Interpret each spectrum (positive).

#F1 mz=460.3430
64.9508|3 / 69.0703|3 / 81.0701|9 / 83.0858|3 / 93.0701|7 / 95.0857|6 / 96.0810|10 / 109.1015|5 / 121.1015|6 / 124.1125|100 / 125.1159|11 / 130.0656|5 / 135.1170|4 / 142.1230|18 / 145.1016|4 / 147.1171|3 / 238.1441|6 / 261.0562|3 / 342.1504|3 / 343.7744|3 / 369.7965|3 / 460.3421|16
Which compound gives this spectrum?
Ranked ion formulas (unconfirmed): C28H46NO4+, score 0.72. If C28H46NO4+: peaks explained: 238.1441 C13H20NO3+, 142.1230 C8H16NO+, 130.0656 C9H8N+, 124.1125 C8H14N+, 121.1015 C9H13+, 109.1015 C8H13+, 96.0810 C6H10N+, 95.0857 C7H11+, 93.0701 C7H9+, 81.0701 C6H9+. Retention 4.0 min.

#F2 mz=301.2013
67.0547|37 (C5H7+) / 69.0703|22 (C5H9+) / 81.0701|75 (C6H9+) / 95.0857|72 (C7H11+) / 109.1015|49 (C8H13+ (C8H16O5 lost)) / 112.0760|100 / 119.0860|15 (C9H11+ (C7H18O5 lost)) / 121.1015|30 (C9H13+ (C7H16O5 lost)) / 123.1173|21 (C9H15+ (C7H14O5 lost)) / 131.0862|14 (C10H11+ (C6H18O5 lost)) / 133.1018|17 (C10H13+ (C6H16O5 lost)) / 135.1172|29 (C10H15+ (C6H14O5 lost)) / 137.0968|17 (C9H13O+ (C7H16O4 lost)) / 175.0399|18 / 181.1231|15 (C11H17O2+ (C5H12O3 lost)) / 201.1645|83 (C15H21+ (CH8O5 lost)) / 202.1683|14 / 219.1748|60 (C15H23O+ (CH6O4 lost)) / 237.1853|78 (C15H25O2+ (CH2O2 + H2O lost)) / 238.1893|17 / 243.1496|21 / 265.1803|20 (C16H25O3+ (2 H2O lost))
Which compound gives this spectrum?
Ion C16H29O5+, likely [M+H]+ of C16H28O5; structure open. (p = 0.96). Retention 4.1 min.

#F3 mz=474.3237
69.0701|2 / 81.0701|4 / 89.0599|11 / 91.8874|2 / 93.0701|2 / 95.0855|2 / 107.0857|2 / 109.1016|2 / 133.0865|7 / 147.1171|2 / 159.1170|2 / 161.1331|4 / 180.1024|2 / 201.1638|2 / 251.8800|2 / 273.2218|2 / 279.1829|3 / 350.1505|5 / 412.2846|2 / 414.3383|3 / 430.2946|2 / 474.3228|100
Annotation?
Small ions: 161.1331 C12H17+, 159.1170 C12H15+, 147.1171 C11H15+, 133.0865 C6H13O3+, 109.1016 C8H13+, 107.0857 C8H11+, 95.0855 C7H11+, 93.0701 C7H9+, 89.0599 C4H9O2+, 81.0701 C6H9+, 69.0701 C5H9+. Often a marker: 133.0865 (polyethylene glycol unit), 89.0599 (polyethylene glycol unit); isomers are possible. Retention 4.1 min.

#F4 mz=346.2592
64.9778|25 / 71.0860|17 (C5H11+) / 81.0702|21 (C6H9+) / 93.0701|16 (C7H9+) / 95.0857|26 (C7H11+) / 99.0806|14 (C6H11O+) / 107.0857|18 (C8H11+) / 109.1015|25 (C8H13+) / 121.1016|23 (C9H13+) / 135.1170|17 (C10H15+) / 139.1124|29 (C9H15O+) / 147.1174|20 (C11H15+ (C7H21NO5 lost)) / 151.1119|14 (C10H15O+ (C8H21NO4 lost)) / 155.1069|24 (C9H15O2+ (C9H21NO3 lost)) / 157.1226|21 (C9H17O2+ (C9H19NO3 lost)) / 165.1278|20 (C11H17O+ (C7H19NO4 lost)) / 193.1228|19 / 211.1335|40 / 275.2013|15 (C18H27O2+ (H9NO3 lost)) / 277.2168|52 / 293.2113|46 (C18H29O3+ (2 H2O + NH3 lost)) / 295.2274|100
What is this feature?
Ion C18H36NO5+, likely [M+NH4]+ of C18H32O5; structure open. (p = 0.95). Retention 4.1 min.

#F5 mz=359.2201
71.0495|6 (C4H7O+) / 81.0701|7 (C6H9+) / 83.0858|4 (C6H11+) / 93.0701|4 (C7H9+) / 95.0856|6 (C7H11+) / 107.0857|5 (C8H11+) / 109.1015|4 (C8H13+) / 111.0808|3 (C7H11O+) / 121.1013|4 (C9H13+) / 125.0965|3 (C8H13O+) / 149.0963|4 (C10H13O+) / 159.1169|3 (C12H15+) / 205.0837|7 (C10H14NaO3+ (C10H18O lost)) / 261.1853|24 (C17H25O2+ (C3H7NaO2 lost)) / 262.1895|4 / 274.1437|12 / 275.2010|3 (C18H27O2+ (C2H5NaO2 lost)) / 279.1958|13 (C17H27O3+ (C3H5NaO lost)) / 289.1792|6 / 307.1911|22 (C18H27O4+ (C2H5Na lost)) / 325.2018|6 / 359.2198|100 (C20H32NaO4+ (precursor))
Annotation?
Ion C20H32NaO4+, likely [M+Na]+ of C20H32O4; structure open. (p = 0.71). Retention 4.1 min.

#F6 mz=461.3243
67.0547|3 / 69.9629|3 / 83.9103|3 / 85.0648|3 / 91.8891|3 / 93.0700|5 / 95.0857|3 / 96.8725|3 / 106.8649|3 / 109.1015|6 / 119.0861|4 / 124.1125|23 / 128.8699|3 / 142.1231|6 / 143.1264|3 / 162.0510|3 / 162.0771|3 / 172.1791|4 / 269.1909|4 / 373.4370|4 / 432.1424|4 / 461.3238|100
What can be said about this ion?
Ion formula C26H46NaO5+; adduct and structure open. This ion alone may not settle the call. Retention 4.2 min.

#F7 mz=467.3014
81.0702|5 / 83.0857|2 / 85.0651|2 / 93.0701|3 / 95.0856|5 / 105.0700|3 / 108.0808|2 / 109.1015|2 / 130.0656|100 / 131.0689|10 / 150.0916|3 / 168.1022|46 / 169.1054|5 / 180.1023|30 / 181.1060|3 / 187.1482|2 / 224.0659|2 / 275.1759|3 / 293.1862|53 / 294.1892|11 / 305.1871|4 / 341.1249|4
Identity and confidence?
Small ions: 130.0656 C9H8N+, 81.0702 C6H9+. Often a marker: 130.0656 (indole methylene); isomers are possible. Retention 4.2 min.

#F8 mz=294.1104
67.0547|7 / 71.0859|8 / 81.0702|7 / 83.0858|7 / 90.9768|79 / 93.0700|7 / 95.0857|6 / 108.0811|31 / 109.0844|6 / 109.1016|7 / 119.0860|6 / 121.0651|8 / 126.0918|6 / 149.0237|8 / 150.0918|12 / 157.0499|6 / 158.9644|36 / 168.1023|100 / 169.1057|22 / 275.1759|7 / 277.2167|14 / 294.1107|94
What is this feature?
Ion formula probably C16H17NNaO3+. This ion alone may not settle the call. Retention 4.3 min.

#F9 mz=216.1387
69.0702|3 (C5H9+ (C9H9NO lost)) / 72.0812|4 (C4H10N+ (C10H8O lost)) / 80.9481|11 / 86.0966|15 (C5H12N+ (C9H6O lost)) / 91.8886|5 / 103.0545|4 (C8H7+ (C6H11NO lost)) / 112.0760|5 (C6H10NO+ (C8H8 lost)) / 119.0859|16 (C9H11+ (C5H7NO lost)) / 131.0496|55 (C9H7O+ (C5H11N lost)) / 132.0529|8 / 176.9722|4 / 216.1386|100 (C14H18NO+ (precursor))
What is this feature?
[M+H]+ of C14H17NO; best candidate, uncertain: N-Cinnamoylpiperidine, O=C(C=Cc1ccccc1)N1CCCCC1. Likely class: Cinnamic acids and derivatives. (p = 0.68). Retention 4.3 min.
Possible structures for C14H17NO [M+H]+ (probability): N-Cinnamoylpiperidine, O=C(C=Cc1ccccc1)N1CCCCC1, p=68%; something else, p=32%

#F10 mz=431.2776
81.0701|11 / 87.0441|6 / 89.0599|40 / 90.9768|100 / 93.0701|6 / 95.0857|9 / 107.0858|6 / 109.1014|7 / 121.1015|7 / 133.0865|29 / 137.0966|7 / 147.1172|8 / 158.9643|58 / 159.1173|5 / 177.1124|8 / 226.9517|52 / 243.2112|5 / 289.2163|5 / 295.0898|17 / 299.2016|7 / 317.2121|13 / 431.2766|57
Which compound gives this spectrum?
Ion formula probably C24H40NaO5+. A better scan would help confirm this. Some main peaks are unassigned, so the spectrum may be mixed. Retention 4.3 min.

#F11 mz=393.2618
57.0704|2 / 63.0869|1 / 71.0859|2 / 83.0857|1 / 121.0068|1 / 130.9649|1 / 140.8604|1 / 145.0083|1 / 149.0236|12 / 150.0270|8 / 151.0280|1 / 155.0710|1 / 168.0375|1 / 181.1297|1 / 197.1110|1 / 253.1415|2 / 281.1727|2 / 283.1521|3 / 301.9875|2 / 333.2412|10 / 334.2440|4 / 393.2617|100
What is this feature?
Ion formula C21H38NaO5+; adduct and structure open. A better scan would help confirm this. Retention 4.3 min.

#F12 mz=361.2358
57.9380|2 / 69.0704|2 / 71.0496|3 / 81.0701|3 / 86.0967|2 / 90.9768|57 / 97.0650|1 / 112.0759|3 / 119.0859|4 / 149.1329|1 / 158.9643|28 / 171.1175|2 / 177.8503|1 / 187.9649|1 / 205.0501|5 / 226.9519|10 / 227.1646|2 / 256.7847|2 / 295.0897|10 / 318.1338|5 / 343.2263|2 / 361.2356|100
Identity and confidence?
Small ions: 119.0859 C9H11+, 112.0759 C6H10NO+, 71.0496 C4H7O+. Retention 4.3 min.

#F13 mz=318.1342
86.0967|11 (C5H12N+ (piece *N1CCCCC1)) / 93.0701|7 (C7H9+) / 95.0857|10 (C7H11+) / 105.0701|7 (C8H9+) / 107.0857|8 (C8H11+) / 112.0760|24 (C6H10NO+ (piece *C(=O)N1CCCCC1)) / 149.0236|10 (C8H5O3+ (piece *C(=O)c1ccc2c(c1)OCO2)) / 149.0965|7 (C10H13O+ (C7H7NO4 lost)) / 163.1119|7 (C11H15O+ (C6H5NO4 lost)) / 165.0913|62 (C10H13O2+ (C7H7NO3 lost)) / 168.1022|12 (C9H14NO2+ (piece *CCC(=O)C(=O)N1CCCCC1)) / 177.0553|10 (C10H9O3+ (piece *CCC(=O)c1ccc2c(c1)OCO2)) / 194.1187|10 (C11H16NO2+ (C6H4O3 lost)) / 196.0977|10 (C10H14NO3+ (piece *C(=O)CCC(=O)C(=O)N1CCCCC1)) / 203.1074|15 (C13H15O2+ (C4H5NO3 lost)) / 205.0501|100 (C11H9O4+ (piece *C(=O)CCC(=O)c1ccc2c(c1)OCO2)) / 206.0533|10 / 220.0793|7 / 283.1697|14 / 301.1800|12 / 301.2168|15 / 318.1342|24 (C17H20NO5+ (precursor))
What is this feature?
[M+H]+ of C17H19NO5, probably Piperodione, O=C(CCC(=O)c1ccc2c(c1)OCO2)C(=O)N1CCCCC1. (p = 0.76). Retention 4.3 min.
Possible structures for C17H19NO5 [M+H]+ (probability): Piperodione, O=C(CCC(=O)c1ccc2c(c1)OCO2)C(=O)N1CCCCC1, p=76%; something else, p=24%

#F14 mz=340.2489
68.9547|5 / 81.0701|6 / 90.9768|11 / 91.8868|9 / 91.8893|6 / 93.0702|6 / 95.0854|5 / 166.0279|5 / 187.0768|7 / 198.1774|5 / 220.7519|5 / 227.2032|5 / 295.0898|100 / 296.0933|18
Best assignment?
Ion formula probably C19H34NO4+. A better scan would help confirm this. Some main peaks are unassigned, so the spectrum may be mixed. Retention 4.4 min.

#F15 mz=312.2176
67.0547|3 / 81.0703|7 (C6H9+) / 83.0860|4 (C6H11+) / 93.0701|3 / 95.0859|4 (C7H11+) / 107.0860|3 / 109.1016|3 / 121.1017|4 (C9H13+ (C8H17NO4 lost)) / 135.1177|4 / 137.0603|100 (C8H9O2+ (C9H21NO2 lost)) / 138.0637|7 / 141.1282|4 (C9H17O+ (C8H13NO3 lost)) / 145.0652|10 (C10H9O+ (C7H21NO3 lost)) / 147.1173|3 / 177.0916|60 / 178.0947|7 / 179.0710|8 / 187.1241|5 / 259.1701|4 / 277.1801|16 (C17H25O3+ (H2O + NH3 lost)) / 277.2165|7 / 295.2274|6
Best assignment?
[M+NH4]+ of C17H26O4; best candidate, uncertain: 6-Gingerol, CCCCCC(O)CC(=O)CCc1ccc(O)c(OC)c1. Likely class: Phenols. (p = 0.54). Retention 4.4 min.
Possible structures for C17H26O4 [M+NH4]+ (probability): 6-Gingerol, CCCCCC(O)CC(=O)CCc1ccc(O)c(OC)c1, p=64%; 4-hydroxy-3-[(4-hydroxy-3-methoxyphenyl)methyl]nonan-2-one, CCCCCC(O)C(Cc1ccc(O)c(OC)c1)C(C)=O, p=5%; something else, p=31%

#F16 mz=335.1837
64.9779|8 / 67.0546|5 (C5H7+) / 67.0636|3 / 69.0704|6 (C5H9+) / 79.0546|3 (C6H7+) / 81.0702|4 (C6H9+) / 91.8881|7 / 95.0857|10 (C7H11+) / 96.9120|4 / 105.0702|43 (C8H9+) / 107.0857|7 (C8H11+) / 109.1015|8 (C8H13+) / 121.1019|8 (C9H13+) / 123.0809|5 (C8H11O+) / 133.1017|6 (C10H13+) / 135.1172|5 (C10H15+) / 161.1333|5 (C12H17+ (C5H11NaO5 lost)) / 251.7767|5 / 282.2144|4 / 335.1836|100 (C17H28NaO5+ (precursor))
Annotation?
Ion C17H28NaO5+, likely [M+Na]+ of C17H28O5; structure open. A better scan would help confirm this. (p = 0.72). Retention 4.4 min.

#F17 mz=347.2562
64.9779|4 / 67.0546|2 (C5H7+) / 81.0701|5 (C6H9+) / 85.1015|6 (C6H13+) / 91.0544|4 (C7H7+) / 93.0699|3 (C7H9+) / 95.0858|4 (C7H11+) / 113.0964|10 (C7H13O+) / 119.0858|4 (C9H11+) / 121.1015|7 (C9H13+) / 139.1122|7 (C9H15O+) / 147.1173|3 (C11H15+) / 165.1277|4 (C11H17O+ (C9H19NaO2 lost)) / 183.1387|3 (C11H19O2+ (C9H17NaO lost)) / 185.1179|4 (C10H17O3+ (C10H19Na lost)) / 203.1288|3 / 211.1335|4 (C12H19O3+ (C8H17Na lost)) / 277.2167|15 (C18H29O2+ (C2H7NaO lost)) / 295.2274|26 (C18H31O3+ (C2H5Na lost)) / 296.2305|5 / 313.2380|3 / 347.2563|100 (C20H36NaO3+ (precursor))
What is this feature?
Ion formula probably C20H36NaO3+. (p = 0.58). Retention 4.4 min.

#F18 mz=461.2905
79.0547|3 / 81.0703|6 (C6H9+) / 93.0703|6 (C7H9+) / 108.1205|4 / 109.1015|5 (C8H13+) / 121.1018|5 (C9H13+) / 125.0969|4 (C8H13O+) / 149.0968|6 (C10H13O+) / 157.1020|7 (C12H13+) / 159.1171|4 (C12H15+) / 215.2389|4 / 223.2637|3 / 251.1800|20 (C19H23+) / 269.1904|100 (C19H25O+ (C8H16O5 lost)) / 270.1940|20 / 271.2063|9 (C19H27O+ (C8H14O5 lost)) / 360.3187|4 / 389.9493|4 / 393.2626|11 / 413.9440|4 / 458.0024|4 / 461.2898|7 (C27H41O6+ (precursor))
Identity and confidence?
Ion C27H41O6+, likely [M+H]+ of C27H40O6; structure open. Likely class: Steroids and steroid derivatives. (p = 0.71). Retention 4.5 min.

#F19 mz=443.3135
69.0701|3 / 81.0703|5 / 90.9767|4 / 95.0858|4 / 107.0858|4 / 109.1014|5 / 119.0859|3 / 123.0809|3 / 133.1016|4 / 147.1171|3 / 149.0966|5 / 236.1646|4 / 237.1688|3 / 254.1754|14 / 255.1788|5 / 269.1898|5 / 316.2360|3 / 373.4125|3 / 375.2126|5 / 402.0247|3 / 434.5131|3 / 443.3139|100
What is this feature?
Ion formula probably C26H44NaO4+. Retention 4.5 min.

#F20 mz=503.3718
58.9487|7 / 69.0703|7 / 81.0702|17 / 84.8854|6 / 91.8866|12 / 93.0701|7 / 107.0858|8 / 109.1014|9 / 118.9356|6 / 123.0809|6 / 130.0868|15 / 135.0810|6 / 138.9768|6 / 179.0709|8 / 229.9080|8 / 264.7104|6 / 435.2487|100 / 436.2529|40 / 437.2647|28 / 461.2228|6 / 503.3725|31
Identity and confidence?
Small ions: 135.0810 C9H11O+, 130.0868 C6H12NO2+, 123.0809 C8H11O+, 109.1014 C8H13+, 107.0858 C8H11+, 93.0701 C7H9+, 81.0702 C6H9+, 69.0703 C5H9+. Retention 4.5 min.

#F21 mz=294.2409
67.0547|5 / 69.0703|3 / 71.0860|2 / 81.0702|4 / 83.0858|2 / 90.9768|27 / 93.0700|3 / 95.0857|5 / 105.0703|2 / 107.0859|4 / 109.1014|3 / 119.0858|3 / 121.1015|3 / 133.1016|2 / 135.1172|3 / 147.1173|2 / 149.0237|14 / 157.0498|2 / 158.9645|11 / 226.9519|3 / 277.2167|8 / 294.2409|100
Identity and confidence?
Ion formula probably C16H33NNaO2+. This ion alone may not settle the call. Retention 4.5 min.

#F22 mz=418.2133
81.0701|1 / 95.0857|1 / 130.0656|100 (C9H8N+) / 131.0689|10 / 152.0710|2 / 215.1797|2 / 229.1340|12 (C14H17N2O+ (C11H11NO2 lost)) / 230.1376|1 / 271.1443|2 / 273.1598|1 / 285.1237|1 / 289.1552|67 (C16H21N2O3+ (C9H7N lost)) / 290.1586|14 / 301.1552|19 (C17H21N2O3+ (C8H7N lost)) / 302.1585|4 / 418.2125|6 (C25H28N3O3+ (precursor))
What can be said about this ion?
Ion C25H28N3O3+, likely [M+H]+ of C25H27N3O3; structure open. (p = 0.89). Retention 4.5 min.

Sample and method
Species: Homo sapiens
Mass spectrometer: Q Exactive
Method: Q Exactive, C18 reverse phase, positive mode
Material: feces
Material form: aqueous
Extract: methanol-water (1:1)
Treatment: vegan diet
Study: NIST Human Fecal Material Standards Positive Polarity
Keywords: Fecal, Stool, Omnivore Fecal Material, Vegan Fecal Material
